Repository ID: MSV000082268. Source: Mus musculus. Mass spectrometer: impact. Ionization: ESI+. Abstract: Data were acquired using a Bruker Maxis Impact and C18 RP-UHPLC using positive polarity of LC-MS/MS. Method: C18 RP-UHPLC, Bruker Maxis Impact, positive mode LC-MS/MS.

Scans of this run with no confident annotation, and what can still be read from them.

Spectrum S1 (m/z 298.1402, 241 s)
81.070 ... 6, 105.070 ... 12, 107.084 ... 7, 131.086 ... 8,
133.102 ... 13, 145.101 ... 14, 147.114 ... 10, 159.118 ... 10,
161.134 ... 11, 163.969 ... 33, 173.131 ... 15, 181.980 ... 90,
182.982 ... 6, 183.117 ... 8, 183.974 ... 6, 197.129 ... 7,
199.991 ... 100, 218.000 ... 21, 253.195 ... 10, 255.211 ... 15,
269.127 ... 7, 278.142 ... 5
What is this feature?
Low-mass fragments fit 145.101 C11H13+, 105.070 C8H9+, 81.070 C6H9+.

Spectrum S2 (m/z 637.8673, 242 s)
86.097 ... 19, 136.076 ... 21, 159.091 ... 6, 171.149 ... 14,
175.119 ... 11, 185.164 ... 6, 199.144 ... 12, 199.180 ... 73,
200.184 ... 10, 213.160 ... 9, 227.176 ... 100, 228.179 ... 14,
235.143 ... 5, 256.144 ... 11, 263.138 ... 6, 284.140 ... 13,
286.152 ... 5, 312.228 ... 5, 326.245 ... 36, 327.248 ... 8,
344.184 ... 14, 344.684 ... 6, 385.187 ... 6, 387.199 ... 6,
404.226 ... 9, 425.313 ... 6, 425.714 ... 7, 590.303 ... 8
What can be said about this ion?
Low-mass fragments fit 171.149 C9H19N2O+, 159.091 C10H11N2+, 86.097 C5H12N+.

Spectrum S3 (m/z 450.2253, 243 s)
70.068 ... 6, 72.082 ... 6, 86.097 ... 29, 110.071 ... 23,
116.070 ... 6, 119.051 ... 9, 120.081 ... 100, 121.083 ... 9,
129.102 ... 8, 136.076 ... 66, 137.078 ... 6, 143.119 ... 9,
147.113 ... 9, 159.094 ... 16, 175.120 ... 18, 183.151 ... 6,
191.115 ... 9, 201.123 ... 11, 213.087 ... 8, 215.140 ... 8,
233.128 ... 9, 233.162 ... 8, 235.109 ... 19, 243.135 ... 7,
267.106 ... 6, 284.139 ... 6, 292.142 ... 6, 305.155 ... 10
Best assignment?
Low-mass fragments fit 143.119 C7H15N2O+, 116.070 C5H10NO2+, 86.097 C5H12N+.

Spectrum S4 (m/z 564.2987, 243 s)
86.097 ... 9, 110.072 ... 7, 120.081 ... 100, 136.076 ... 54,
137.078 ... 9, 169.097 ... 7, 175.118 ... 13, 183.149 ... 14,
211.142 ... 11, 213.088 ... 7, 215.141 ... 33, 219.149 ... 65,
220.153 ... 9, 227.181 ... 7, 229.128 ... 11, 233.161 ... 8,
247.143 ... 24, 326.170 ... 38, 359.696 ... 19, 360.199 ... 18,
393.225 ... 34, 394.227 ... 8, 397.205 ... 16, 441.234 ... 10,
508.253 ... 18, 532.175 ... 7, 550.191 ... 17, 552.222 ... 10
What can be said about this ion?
Low-mass fragments fit 86.097 C5H12N+.

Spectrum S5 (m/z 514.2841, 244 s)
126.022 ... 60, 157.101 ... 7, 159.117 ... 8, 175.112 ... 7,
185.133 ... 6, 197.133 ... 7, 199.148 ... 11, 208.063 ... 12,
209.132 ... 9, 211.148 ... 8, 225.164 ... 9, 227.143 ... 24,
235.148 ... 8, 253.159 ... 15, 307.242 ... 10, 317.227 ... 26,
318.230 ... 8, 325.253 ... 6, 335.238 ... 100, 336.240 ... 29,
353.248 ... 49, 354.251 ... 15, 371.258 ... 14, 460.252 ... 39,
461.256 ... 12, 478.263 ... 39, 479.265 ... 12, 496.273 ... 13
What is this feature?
Losses from the precursor: H2O to 496.273, 2 H2O to 478.263, 3 H2O to 460.252. [M+H]+ of C26H43NO7S, probably 7-oxo-taurodeoxycholate, CC(CCC(=O)NCCS(=O)(=O)O)C1CCC2C3C(=O)CC4CC(O)CCC4(C)C3CC(O)C12C. Estimated probability 0.70.
Ranked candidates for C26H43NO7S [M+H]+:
7-oxo-taurodeoxycholate, CC(CCC(=O)NCCS(=O)(=O)O)C1CCC2C3C(=O)CC4CC(O)CCC4(C)C3CC(O)C12C: 0.70
other: 0.30

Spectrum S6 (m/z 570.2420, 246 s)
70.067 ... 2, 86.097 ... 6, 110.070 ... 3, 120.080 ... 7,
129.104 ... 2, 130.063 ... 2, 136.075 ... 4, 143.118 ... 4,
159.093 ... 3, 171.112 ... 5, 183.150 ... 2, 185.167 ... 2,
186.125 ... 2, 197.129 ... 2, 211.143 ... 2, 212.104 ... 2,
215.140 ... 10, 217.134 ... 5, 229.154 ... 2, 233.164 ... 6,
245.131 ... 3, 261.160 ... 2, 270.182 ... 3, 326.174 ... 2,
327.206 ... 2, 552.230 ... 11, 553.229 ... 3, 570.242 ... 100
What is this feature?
Losses from the precursor: H2O to 552.230. Low-mass fragments fit 143.118 C7H15N2O+, 86.097 C5H12N+. Tentative formulas, best first: C30H34F2N3O6+ (84% of fragment height); C27H35F3N3O7+ (84% of fragment height).

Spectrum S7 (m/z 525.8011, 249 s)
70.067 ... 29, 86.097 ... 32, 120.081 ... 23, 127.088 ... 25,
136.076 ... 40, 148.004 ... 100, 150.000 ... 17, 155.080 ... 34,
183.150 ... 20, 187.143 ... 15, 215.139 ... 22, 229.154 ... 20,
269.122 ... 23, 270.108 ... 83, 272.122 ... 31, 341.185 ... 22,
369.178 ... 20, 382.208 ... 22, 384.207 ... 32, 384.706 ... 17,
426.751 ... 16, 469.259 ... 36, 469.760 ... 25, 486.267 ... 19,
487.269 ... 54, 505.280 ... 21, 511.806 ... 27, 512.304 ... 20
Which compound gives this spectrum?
Unknown.

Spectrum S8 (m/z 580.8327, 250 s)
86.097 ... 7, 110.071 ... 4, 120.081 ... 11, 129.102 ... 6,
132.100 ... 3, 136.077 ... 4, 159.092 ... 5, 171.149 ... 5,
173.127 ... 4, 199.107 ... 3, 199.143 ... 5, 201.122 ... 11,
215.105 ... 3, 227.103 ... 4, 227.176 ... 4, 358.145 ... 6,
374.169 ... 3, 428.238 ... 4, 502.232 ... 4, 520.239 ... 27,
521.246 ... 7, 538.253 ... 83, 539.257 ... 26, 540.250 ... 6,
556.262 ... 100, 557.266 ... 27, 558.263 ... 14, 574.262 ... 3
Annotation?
Unassigned.

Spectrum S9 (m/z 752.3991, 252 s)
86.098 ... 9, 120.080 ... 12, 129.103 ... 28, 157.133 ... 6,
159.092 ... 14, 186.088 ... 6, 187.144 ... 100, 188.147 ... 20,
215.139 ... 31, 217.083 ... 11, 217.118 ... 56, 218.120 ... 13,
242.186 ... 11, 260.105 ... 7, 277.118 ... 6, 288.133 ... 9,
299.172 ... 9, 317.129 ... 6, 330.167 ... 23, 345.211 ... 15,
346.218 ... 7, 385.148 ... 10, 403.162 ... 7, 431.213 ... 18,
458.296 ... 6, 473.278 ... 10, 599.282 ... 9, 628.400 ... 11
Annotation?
Low-mass fragments fit 159.092 C10H11N2+.

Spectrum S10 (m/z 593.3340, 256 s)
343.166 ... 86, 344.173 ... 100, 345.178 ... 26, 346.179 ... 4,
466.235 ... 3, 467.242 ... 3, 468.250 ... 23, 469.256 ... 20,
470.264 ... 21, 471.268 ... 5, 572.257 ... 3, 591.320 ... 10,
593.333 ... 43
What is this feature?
C33H45N4O6+; most likely C33H44N4O6 as [M+H]+. No structure assigned. Estimated probability 0.88.
Ranked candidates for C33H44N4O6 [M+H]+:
CCC1=C(C)C(=O)NC1CC1=NC(=Cc2[nH]c(CC3NC(=O)C(CC)C3C)c(C)c2CCC(=O)O)C(CCC(=O)O)=C1C (in silico): 0.12
CCC=C(C)C(Cc1[nH]c(C=C2N=C(CC3NC(=O)C(C)=C3CC)C(C)=C2CCC(=O)O)c(CCC(=O)O)c1C)NC=O: 0.04
other: 0.84

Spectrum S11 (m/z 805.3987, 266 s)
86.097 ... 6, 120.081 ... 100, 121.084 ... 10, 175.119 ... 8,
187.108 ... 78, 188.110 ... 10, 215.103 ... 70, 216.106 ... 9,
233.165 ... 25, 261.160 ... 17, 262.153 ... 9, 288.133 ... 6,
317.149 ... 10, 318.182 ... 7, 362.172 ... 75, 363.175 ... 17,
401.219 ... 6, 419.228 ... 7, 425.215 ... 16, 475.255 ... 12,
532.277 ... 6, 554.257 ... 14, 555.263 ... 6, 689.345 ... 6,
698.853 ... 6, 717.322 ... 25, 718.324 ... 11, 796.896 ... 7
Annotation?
Low-mass fragments fit 86.097 C5H12N+.

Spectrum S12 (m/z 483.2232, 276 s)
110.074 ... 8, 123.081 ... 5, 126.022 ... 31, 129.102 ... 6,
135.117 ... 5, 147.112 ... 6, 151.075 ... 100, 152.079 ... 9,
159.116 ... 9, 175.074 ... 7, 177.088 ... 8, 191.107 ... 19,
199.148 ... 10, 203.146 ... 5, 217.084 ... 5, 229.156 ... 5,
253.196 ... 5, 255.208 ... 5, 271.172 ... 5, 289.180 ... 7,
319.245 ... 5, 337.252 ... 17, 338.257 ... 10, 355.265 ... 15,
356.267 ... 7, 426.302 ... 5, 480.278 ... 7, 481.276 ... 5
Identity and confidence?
C24H35O10+; most likely C24H34O10 as [M+H]+. No structure assigned. A better scan would help confirm this. Estimated probability 0.85.

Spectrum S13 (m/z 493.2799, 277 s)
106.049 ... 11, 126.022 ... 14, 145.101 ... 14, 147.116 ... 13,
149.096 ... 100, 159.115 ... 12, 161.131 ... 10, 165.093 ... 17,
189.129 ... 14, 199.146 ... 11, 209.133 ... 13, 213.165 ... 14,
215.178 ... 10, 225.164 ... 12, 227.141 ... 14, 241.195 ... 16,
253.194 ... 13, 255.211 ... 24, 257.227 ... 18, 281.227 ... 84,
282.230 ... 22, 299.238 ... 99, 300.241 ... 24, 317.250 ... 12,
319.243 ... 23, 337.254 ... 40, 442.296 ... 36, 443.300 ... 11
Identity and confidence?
Low-mass fragments fit 149.096 C10H13O+, 145.101 C11H13+, 106.049 C3H8NO3+.

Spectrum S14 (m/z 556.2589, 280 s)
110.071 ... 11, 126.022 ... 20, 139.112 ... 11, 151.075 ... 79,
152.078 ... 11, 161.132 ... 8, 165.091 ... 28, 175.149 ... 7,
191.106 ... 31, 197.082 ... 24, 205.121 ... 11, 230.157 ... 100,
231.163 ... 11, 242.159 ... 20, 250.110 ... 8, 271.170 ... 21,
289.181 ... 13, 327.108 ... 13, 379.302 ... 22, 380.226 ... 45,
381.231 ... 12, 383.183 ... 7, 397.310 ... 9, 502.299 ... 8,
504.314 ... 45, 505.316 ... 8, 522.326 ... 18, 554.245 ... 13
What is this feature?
Losses from the precursor: C6H8O6 to 380.226. C27H42NO9S+; most likely C27H41NO9S as [M+H]+. No structure assigned. A better scan would help confirm this. Estimated probability 0.81.
Ranked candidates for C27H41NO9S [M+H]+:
CSCCNC(=O)C(C)CCCC1(C)CCc2cc(OC3OC(C(=O)O)C(O)C(O)C3O)c(C)c(C)c2O1 (in silico): 0.14
other: 0.86

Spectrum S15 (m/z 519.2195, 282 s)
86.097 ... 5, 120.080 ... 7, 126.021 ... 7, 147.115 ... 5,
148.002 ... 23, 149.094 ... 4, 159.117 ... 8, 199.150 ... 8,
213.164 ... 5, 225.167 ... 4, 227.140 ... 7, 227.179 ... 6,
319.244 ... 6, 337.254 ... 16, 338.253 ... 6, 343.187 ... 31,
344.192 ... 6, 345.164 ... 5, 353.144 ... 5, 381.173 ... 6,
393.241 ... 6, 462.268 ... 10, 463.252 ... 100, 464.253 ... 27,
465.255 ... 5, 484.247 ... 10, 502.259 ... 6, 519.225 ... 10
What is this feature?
Losses from the precursor: C6H8O6 to 343.187. Ion formula probably C25H36NaO10+. A better scan would help confirm this. Some main peaks are unassigned, so the spectrum may be mixed.

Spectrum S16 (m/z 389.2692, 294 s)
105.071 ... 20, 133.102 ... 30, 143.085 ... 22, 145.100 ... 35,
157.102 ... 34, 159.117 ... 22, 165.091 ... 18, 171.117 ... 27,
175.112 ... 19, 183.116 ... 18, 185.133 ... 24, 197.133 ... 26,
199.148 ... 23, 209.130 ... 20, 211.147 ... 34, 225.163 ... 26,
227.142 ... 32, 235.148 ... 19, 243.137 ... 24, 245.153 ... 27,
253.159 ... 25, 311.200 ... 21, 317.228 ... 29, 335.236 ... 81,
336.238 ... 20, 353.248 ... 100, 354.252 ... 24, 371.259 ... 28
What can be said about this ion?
Losses from the precursor: H2O to 371.259, 2 H2O to 353.248, 3 H2O to 335.236. [M+H-H2O]+ of C24H38O5, probably 7-Ketodeoxycholic acid, CC(CCC(=O)O)C1CCC2C3C(=O)CC4CC(O)CCC4(C)C3CC(O)C12C. Likely class: Steroids and steroid derivatives. Estimated probability 0.73.
Ranked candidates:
7-Ketodeoxycholic acid, CC(CCC(=O)O)C1CCC2C3C(=O)CC4CC(O)CCC4(C)C3CC(O)C12C as [M+H-H2O]+: 0.73
9(11),(5beta)-Cholenic acid-3alpha-ol-12-one, CC(CCC(=O)O)C1CCC2C3CCC4CC(O)CCC4(C)C3=CC(=O)C12C as [M+H]+: 0.04
other: 0.23

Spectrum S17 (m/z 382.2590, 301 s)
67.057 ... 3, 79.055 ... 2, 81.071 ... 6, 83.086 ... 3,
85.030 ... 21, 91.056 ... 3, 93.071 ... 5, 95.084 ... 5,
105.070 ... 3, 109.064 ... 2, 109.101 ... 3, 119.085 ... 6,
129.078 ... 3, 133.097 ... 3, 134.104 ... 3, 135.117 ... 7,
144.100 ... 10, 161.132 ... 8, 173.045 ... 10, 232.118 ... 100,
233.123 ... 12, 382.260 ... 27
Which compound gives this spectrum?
A weak lead: CAR 14:3;O, C21H35NO5, [M+H]+. A better scan would help confirm this. Estimated probability 0.54.

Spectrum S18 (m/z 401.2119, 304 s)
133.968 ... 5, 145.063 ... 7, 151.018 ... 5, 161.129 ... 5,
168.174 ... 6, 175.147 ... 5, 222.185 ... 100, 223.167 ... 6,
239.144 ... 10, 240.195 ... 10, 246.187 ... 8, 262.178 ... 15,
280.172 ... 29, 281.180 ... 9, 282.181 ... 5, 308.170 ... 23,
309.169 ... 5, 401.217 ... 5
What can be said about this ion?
C19H33N2O5S+; most likely C19H32N2O5S as [M+H]+. No structure assigned. A better scan would help confirm this. Estimated probability 0.71.

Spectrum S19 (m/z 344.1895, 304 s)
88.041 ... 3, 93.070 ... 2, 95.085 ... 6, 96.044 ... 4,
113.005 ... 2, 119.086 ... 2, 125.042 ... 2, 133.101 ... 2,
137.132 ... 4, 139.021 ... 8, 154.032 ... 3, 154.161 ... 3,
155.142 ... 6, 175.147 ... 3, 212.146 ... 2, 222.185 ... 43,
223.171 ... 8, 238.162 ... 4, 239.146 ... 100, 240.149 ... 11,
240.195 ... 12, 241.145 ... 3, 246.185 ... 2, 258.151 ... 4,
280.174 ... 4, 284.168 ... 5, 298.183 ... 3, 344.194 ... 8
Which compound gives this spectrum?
Ion formula probably C17H30NO4S+. Estimated probability 0.57.
